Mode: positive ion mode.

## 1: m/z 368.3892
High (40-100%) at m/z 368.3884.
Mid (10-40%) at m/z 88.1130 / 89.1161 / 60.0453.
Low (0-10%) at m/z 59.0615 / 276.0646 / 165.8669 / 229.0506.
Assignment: Tentative composition C24H50NO+. A better scan would help confirm this. Elutes at 7.1 min.
Annotated peaks: m/z 60.0453 C2H6NO+ | m/z 88.1130 C5H14N+ | m/z 368.3884 precursor

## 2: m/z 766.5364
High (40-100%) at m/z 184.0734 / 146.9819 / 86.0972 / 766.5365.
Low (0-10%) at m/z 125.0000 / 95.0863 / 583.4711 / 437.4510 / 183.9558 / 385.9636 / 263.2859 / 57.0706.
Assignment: Tentative composition C41H78NNaO8P+. Likely class: Glycerophospholipids. Elutes at 7.1 min.
Annotated peaks: m/z 57.0706 C4H9+ | m/z 86.0972 C5H12N+ | m/z 95.0863 C7H11+ | m/z 146.9819 C2H5NaO4P+ | m/z 766.5365 precursor

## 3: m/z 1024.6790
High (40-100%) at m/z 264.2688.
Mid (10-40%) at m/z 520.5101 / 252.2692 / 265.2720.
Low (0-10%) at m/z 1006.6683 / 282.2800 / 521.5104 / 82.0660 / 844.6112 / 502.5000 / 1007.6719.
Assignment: Likely formula C52H97NO18 ([M+H]+, ion C52H98NO18+). Likely class: Sphingolipids. Elutes at 7.2 min.
Annotated peaks: m/z 82.0660 C5H8N+ | m/z 252.2692 C17H34N+ | m/z 264.2688 C18H34N+ | m/z 282.2800 C18H36NO+ | m/z 502.5000 C34H64NO+ | m/z 1006.6683 C52H96NO17+ (H2O lost)
Chance of each structure for C52H97NO18 [M+H]+: CCCCCCCCCCCCCC=CC(O)C(COC1OC(CO)C(OC2OC(CO)C(OC3OC(CO)C(O)C(O)C3O)C(O)C2O)C(O)C1O)NC(=O)CCCCCCCCCCCCCCC: 0.29 | iGb3Cer d18:1/16:0, CCCCCCCCCCCCCC=CC(O)C(COC1OC(CO)C(OC2OC(CO)C(O)C(OC3OC(CO)C(O)C(O)C3O)C2O)C(O)C1O)NC(=O)CCCCCCCCCCCCCCC: 0.09 | CCCCCCCCCCCCCC=CC(O)C(COC1OC(COC2OC(COC3OC(CO)C(O)C(O)C3O)C(O)C(O)C2O)C(O)C(O)C1O)NC(=O)CCCCCCCCCCCCCCC: 0.05 | none of these: 0.57

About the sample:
Organism: Homo sapiens
Sample: material: plasma; extract: chloroform/methanol (2:1); method: positive mode (ESI+)
Title: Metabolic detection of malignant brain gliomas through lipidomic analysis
